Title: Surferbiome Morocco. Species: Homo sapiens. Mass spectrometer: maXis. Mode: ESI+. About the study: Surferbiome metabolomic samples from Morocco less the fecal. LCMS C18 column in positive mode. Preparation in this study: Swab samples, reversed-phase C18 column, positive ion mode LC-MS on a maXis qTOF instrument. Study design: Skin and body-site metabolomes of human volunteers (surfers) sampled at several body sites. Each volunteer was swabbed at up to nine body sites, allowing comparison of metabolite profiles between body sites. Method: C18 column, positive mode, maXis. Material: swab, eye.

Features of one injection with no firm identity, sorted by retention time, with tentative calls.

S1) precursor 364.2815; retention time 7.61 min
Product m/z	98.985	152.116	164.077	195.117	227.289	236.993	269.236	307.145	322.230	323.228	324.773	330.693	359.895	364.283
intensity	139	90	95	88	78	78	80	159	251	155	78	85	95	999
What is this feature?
Composition C20H39NNaO3+; not identified further. This ion alone may not settle the call.

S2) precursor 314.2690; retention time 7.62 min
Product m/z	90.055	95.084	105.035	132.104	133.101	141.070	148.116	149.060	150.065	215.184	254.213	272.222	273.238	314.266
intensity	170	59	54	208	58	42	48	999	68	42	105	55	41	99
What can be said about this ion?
Tentative composition C18H36NO3+.

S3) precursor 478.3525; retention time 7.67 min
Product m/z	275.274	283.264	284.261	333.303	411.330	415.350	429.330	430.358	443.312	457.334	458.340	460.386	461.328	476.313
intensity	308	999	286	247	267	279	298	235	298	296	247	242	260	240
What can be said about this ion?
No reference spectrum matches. No confident formula. Neutral losses: NH3 to 461.328, C8H13NO5 to 275.274.
